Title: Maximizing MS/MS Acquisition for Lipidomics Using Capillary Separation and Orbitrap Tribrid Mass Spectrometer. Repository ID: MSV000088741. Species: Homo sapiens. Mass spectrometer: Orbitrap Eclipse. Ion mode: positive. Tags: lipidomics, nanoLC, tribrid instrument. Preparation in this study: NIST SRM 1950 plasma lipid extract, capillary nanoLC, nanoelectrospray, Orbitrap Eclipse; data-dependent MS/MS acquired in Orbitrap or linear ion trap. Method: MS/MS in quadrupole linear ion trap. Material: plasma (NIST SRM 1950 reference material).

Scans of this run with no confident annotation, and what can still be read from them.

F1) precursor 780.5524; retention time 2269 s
Intense, > 33 %: 184.0280, 598.5640, 722.5421 [C40H78NNaO6P+ (C2H2O2 lost)], 146.9640, 576.5551
Moderate, 8–33 %: 86.1050, 185.0980, 597.6140
Faint, ≤ 8 %: 575.6160, 721.7620, 721.4581, 87.0600, 669.5521
-> Ion C42H80NNaO8P+, likely [M+Na]+ of C42H80NO8P; structure open. A better scan would help confirm this.

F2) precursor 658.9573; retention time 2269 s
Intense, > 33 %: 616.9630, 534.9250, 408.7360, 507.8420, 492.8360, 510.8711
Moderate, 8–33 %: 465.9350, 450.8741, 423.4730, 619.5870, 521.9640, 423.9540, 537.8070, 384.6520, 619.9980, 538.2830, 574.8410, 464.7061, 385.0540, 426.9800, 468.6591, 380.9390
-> Reads as inorganic or metal-containing ion.

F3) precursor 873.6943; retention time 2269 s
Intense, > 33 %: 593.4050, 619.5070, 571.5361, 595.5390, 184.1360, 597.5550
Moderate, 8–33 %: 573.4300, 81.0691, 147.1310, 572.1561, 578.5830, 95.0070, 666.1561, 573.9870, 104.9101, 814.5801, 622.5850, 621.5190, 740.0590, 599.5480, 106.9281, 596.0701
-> The ion is C55H94NaO6+. Another ion of the same compound would help confirm this.

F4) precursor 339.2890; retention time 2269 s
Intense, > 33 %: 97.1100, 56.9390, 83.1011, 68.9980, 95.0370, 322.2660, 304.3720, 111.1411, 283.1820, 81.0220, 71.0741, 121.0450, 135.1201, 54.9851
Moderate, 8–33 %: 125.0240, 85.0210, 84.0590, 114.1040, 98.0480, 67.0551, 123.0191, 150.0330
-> Best ion formula, uncertain: C21H39O3+. Possibly formed in the source. Some main peaks are unassigned, so the spectrum may be mixed.

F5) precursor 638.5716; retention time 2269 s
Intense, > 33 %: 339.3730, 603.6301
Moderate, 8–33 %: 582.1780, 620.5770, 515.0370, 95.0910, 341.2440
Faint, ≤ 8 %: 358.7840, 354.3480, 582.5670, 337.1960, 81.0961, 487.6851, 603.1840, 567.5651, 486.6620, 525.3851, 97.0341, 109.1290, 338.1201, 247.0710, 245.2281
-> Best ion formula, uncertain: C39H76NO5+. Some main peaks are unassigned, so the spectrum may be mixed.

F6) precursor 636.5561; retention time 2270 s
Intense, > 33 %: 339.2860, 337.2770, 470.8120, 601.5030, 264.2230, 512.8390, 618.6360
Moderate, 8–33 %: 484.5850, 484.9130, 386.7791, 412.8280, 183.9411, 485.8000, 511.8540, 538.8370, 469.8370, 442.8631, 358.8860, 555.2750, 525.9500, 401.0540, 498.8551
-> Best ion formula, uncertain: C39H74NO5+. Some main peaks are unassigned, so the spectrum may be mixed.

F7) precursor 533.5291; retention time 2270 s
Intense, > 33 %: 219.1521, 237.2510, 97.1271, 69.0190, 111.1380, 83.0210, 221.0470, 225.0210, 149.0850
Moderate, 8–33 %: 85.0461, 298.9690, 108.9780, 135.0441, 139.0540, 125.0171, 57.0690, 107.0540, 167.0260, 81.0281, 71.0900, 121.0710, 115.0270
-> Best ion formula, uncertain: C36H69O2+. Some main peaks are unassigned, so the spectrum may be mixed.

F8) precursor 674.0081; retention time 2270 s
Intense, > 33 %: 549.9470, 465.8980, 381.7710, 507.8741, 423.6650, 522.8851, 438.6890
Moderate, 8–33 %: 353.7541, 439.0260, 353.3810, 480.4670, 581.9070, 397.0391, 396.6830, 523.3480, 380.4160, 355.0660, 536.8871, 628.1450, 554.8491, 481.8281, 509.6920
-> Reads as inorganic or metal-containing ion.

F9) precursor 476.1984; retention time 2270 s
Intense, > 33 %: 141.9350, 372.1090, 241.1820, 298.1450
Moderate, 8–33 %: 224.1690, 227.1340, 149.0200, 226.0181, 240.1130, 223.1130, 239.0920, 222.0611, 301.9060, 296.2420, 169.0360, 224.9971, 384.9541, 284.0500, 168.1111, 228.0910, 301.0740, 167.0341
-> No annotation.

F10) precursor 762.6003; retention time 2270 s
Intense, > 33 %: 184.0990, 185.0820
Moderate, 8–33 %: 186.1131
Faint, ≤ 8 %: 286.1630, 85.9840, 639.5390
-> Best ion formula, uncertain: C42H85NO8P+. Some main peaks are unassigned, so the spectrum may be mixed.

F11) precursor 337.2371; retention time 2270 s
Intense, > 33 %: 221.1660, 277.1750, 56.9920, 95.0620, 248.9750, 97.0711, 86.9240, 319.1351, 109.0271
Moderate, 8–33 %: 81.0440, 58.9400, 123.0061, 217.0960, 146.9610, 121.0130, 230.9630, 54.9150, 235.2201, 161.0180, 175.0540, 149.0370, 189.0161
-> Best ion formula, uncertain: C20H33O4+. Some main peaks are unassigned, so the spectrum may be mixed.

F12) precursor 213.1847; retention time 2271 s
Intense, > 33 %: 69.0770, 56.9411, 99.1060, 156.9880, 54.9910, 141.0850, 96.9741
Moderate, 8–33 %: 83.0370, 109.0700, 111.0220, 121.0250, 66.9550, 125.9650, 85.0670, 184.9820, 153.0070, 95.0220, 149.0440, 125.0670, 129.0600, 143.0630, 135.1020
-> Best ion formula, uncertain: C13H25O2+. A better scan would help confirm this. Some main peaks are unassigned, so the spectrum may be mixed.

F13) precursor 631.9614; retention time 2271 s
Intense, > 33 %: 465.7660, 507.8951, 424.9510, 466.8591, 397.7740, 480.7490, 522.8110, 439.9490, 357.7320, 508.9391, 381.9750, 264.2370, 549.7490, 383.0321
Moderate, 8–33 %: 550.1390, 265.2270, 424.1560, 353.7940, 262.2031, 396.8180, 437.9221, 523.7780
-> Reads as inorganic or metal-containing ion.

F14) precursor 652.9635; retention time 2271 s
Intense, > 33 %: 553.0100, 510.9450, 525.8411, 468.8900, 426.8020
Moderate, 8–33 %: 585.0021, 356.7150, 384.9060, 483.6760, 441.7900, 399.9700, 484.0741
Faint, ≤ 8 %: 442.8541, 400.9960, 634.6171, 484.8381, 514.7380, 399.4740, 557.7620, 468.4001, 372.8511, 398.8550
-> Reads as inorganic or metal-containing ion.

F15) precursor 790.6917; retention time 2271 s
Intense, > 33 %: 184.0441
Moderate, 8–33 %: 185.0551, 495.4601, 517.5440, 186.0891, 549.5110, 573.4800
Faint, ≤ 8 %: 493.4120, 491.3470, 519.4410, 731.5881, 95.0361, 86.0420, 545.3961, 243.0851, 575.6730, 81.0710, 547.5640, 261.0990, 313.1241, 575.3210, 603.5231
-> Best ion formula, uncertain: C49H92NO6+. Some main peaks are unassigned, so the spectrum may be mixed.

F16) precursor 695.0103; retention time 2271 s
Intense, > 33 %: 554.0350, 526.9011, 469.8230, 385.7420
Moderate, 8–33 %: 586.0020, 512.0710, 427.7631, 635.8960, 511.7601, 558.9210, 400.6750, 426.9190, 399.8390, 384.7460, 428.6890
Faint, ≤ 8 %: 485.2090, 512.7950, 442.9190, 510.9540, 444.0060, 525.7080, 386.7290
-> Reads as inorganic or metal-containing ion.

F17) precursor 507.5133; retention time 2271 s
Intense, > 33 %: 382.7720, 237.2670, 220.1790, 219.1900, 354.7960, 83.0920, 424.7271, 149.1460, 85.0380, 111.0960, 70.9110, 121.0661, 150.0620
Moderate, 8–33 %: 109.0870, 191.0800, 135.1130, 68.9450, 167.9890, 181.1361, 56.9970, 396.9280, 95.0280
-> No confident match or formula.

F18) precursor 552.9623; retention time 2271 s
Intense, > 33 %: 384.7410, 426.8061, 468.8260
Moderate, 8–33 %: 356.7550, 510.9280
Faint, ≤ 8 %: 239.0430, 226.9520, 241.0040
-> Reads as inorganic or metal-containing ion.

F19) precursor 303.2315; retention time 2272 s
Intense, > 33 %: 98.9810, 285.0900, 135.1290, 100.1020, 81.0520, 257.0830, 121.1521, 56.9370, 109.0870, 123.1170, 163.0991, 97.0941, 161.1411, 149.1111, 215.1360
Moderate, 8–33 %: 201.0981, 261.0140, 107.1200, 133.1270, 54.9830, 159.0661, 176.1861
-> No confident match or formula.

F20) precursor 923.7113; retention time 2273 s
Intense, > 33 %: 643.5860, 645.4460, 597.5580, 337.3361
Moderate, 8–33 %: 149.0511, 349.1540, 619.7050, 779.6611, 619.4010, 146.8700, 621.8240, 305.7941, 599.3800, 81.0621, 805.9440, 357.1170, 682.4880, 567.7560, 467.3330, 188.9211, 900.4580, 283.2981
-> The ion is C59H96NaO6+. Another ion of the same compound would help confirm this.

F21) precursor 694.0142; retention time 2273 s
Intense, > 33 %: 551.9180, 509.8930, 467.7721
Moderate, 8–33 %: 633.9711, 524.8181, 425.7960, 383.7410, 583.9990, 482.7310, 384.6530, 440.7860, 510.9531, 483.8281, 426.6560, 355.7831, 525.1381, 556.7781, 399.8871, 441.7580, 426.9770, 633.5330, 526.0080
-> Reads as inorganic or metal-containing ion.

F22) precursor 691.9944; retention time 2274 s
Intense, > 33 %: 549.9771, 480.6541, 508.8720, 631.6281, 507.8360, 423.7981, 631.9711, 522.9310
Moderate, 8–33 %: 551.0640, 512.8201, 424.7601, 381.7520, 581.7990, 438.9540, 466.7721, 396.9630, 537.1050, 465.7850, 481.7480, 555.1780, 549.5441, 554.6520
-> Reads as inorganic or metal-containing ion.
